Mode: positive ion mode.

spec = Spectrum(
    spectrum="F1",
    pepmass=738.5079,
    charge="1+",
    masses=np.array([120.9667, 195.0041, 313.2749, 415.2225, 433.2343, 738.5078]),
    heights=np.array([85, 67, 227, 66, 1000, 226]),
    annotation=["", "C3H9NaO6P+", "C19H37O3+", "C19H37NaO6P+", "C19H39NaO7P+", "C39H74NNaO8P+ precursor"]
)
Likely LNAPE 16:0/N-18:2, CCCCCC=CCC=CCCCCCCCC(=O)NCCOP(=O)(O)OCC(O)COC(=O)CCCCCCCCCCCCCCC or a close isomer (C39H74NO8P, [M+Na]+). Class: Glycerophospholipids. Retention 249 s. Energy setting: 30.
Ranked candidates for C39H74NO8P [M+Na]+: LNAPE 16:0/N-18:2, CCCCCC=CCC=CCCCCCCCC(=O)NCCOP(=O)(O)OCC(O)COC(=O)CCCCCCCCCCCCCCC, p=76%; none of these, p=24%

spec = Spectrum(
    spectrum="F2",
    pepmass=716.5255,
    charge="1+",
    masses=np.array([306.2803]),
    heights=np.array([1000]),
    annotation=["C20H36NO+"]
)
Composition C39H75NO8P+; not identified further. Class: Glycerophospholipids. Retention 251 s. Energy setting: 30.
Ranked candidates for C39H74NO8P [M+H]+: LNAPE 16:0/N-18:2, CCCCCC=CCC=CCCCCCCCC(=O)NCCOP(=O)(O)OCC(O)COC(=O)CCCCCCCCCCCCCCC, p=9%; CCCCCC=CCC=CCCCCCCCC(=O)NCCOP(=O)(O)OCC(COCCCCCCCCCCCCCC)OC(C)=O, p=4%; CCCCCC=CCC=CCCCCCCCC(=O)NCCOP(=O)(O)OCC(COCCCCCCCCCCC(C)C)OC(=O)CC, p=3%; none of these, p=84%

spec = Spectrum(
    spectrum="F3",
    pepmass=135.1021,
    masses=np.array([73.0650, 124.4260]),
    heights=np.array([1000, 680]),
    annotation=["C4H9O+", ""]
)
Likely formula C6H14O3 ([M+H]+, ion C6H15O3+). This scan alone may not settle the call. Retention 252 s. Energy setting: 30.
Ranked candidates for C6H14O3 [M+H]+: 2-(2-Ethoxyethoxy)ethanol, CCOCCOCCO, p=24%; none of these, p=76%

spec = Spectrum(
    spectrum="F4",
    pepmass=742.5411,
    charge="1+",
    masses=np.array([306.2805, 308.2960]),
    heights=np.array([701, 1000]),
    annotation=["C20H36NO+", "C20H38NO+"]
)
Likely formula C41H76NO8P ([M+H]+, ion C41H77NO8P+). Class: Glycerophospholipids. Retention 254 s. Energy setting: 30.
Ranked candidates for C41H76NO8P [M+H]+: CCCCCC=CCC=CCCCCCCCC(=O)OCC(O)COP(=O)(O)OCCNC(=O)CCCCCCCCCC=CCCCCCC, p=30%; none of these, p=70%

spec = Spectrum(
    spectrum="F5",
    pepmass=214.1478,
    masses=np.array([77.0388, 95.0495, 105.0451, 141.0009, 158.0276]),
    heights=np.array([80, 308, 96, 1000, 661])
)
Formula: undetermined. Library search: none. The spectrum may be mixed. Retention 255 s. Energy setting: 30.

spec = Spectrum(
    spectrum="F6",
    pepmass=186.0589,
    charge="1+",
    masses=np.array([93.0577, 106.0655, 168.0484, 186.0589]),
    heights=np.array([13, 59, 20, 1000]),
    annotation=["C6H7N+•", "C7H8N+", "C8H10NOS+", "C8H12NO2S+ precursor"]
)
Ion formula probably C8H12NO2S+. This spectrum alone may not be enough to confirm it. Retention 256 s. Energy setting: 30.

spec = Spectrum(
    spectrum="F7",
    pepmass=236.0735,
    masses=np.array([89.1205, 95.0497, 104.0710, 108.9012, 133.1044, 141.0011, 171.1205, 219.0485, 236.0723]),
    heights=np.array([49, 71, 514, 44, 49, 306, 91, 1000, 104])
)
By mass alone: 104.0710 C4H10NO2+, 95.0497 C6H7O+. Formula: undetermined. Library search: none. Retention 256 s. Energy setting: 30.

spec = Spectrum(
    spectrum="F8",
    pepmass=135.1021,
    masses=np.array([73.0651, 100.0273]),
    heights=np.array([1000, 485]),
    annotation=["C4H9O+", ""]
)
Likely formula C6H14O3 ([M+H]+, ion C6H15O3+). This scan alone may not settle the call. Retention 257 s. Energy setting: 30.
Ranked candidates for C6H14O3 [M+H]+: 2-(2-Ethoxyethoxy)ethanol, CCOCCOCCO, p=28%; none of these, p=72%

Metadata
Species: Homo sapiens
MS platform: Thermo Q Exactive Plus Orbitrap
Method: CSH, positive mode
Time: time point 10
Material: jejunum lumen supernatant
Sample metadata: factor: Time point 10
Project: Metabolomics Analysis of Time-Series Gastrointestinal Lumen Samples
